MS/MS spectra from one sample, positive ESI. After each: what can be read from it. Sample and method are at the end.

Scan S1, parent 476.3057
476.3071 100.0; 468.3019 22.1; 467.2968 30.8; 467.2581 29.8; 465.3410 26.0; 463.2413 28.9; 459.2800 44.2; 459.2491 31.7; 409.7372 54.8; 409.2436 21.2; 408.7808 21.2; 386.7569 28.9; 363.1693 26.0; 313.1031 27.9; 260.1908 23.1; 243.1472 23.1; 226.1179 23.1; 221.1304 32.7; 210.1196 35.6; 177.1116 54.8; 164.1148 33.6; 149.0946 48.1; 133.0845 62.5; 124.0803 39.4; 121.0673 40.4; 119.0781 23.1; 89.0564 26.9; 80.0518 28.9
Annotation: Ion formula probably C20H46NO11+. Much of the strong signal is not assigned to this ion. It comes off at 636 s.

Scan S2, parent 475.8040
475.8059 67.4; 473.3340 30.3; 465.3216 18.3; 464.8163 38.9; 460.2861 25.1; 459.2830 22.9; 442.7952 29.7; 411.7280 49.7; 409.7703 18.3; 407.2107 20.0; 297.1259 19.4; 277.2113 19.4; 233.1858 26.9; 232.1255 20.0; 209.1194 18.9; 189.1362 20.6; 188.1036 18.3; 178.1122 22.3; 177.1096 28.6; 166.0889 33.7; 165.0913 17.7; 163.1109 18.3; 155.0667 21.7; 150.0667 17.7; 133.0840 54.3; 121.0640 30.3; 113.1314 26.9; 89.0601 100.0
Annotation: By mass alone: 113.1314 C8H17+, 89.0601 C4H9O2+. It comes off at 700 s.

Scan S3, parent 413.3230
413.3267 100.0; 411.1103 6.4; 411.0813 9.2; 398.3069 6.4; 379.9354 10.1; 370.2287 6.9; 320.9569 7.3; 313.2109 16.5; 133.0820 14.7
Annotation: Composition C22H46NaO5+; not identified further. Another ion of the same compound would help confirm this. It comes off at 579 s.

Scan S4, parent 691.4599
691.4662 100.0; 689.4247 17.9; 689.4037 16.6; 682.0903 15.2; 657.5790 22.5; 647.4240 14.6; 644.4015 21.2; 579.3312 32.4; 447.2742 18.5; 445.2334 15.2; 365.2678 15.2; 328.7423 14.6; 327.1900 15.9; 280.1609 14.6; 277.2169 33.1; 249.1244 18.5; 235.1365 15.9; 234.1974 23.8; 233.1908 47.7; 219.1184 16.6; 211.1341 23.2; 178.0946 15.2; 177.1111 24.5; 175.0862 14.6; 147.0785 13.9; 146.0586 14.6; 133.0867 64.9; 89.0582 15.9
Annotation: Ion formula probably C36H67O12+. This scan alone may not settle the call. It comes off at 698 s.

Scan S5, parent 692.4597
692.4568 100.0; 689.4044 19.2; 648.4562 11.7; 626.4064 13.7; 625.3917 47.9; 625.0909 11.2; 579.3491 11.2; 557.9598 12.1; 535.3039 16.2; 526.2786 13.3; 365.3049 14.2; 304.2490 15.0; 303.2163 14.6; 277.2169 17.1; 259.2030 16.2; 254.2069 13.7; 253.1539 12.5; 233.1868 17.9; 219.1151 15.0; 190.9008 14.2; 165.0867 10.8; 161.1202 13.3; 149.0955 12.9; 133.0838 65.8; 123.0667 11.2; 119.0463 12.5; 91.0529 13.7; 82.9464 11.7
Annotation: Ion formula probably C36H67O12+. What was isolated is the M+1 isotope of that ion. It comes off at 756 s.

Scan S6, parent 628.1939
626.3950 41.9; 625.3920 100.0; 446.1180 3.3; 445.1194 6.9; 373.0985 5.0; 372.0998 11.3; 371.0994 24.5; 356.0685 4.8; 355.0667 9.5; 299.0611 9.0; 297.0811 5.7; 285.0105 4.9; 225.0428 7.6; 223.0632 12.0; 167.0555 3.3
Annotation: Reads as siloxane background ion. This scan alone may not settle the call. It comes off at 675 s.

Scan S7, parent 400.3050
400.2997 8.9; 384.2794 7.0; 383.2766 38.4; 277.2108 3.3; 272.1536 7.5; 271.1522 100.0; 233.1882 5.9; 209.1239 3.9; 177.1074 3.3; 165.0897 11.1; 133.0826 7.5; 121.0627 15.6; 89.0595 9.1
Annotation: Tentatively Triton X-45(n=4), CC(C)(C)CC(C)(C)c1ccc(OCCOCCOCCOCCO)cc1 (C22H38O5, [M+NH4]+). Class: Benzene and substituted derivatives. It comes off at 450 s.
Fragment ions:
- 400.2997 = C22H42NO5+ (precursor)
- 383.2766 = C22H39O5+ (NH3 lost)
- 271.1522 = C14H23O5+
- 165.0897 = C10H13O2+
Structure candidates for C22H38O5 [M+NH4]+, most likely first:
- Triton X-45(n=4), CC(C)(C)CC(C)(C)c1ccc(OCCOCCOCCOCCO)cc1: 0.68
- CCCCCC(C)(C)c1ccc(OCCOCCOCCOCCO)cc1: 0.03
- none of these: 0.29

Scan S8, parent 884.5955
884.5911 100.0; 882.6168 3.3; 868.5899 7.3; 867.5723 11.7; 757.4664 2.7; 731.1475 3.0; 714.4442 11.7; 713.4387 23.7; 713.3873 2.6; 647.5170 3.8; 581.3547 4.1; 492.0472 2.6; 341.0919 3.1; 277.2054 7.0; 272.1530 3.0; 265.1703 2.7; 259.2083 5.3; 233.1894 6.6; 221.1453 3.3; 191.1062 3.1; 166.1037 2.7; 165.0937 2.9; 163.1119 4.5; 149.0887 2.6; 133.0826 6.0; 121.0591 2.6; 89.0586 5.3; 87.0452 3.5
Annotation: Losses from the precursor: NH3 to 867.5723. By mass alone: 89.0586 C4H9O2+, 87.0452 C4H7O2+. It comes off at 743 s.

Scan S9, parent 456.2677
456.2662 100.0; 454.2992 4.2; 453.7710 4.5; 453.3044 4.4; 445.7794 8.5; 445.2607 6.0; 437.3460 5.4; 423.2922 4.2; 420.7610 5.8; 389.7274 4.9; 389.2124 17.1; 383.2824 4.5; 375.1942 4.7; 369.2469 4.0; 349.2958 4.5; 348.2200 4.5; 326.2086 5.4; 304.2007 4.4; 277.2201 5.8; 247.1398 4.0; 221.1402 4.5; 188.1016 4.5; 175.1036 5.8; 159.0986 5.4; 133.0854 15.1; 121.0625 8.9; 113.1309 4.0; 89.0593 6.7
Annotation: By mass alone: 113.1309 C8H17+, 89.0593 C4H9O2+. It comes off at 781 s.

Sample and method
Sample origin: Citrus sinensis
Acquired on: maXis 4G
Material: leaf
Extract: ethanol (100%)
Data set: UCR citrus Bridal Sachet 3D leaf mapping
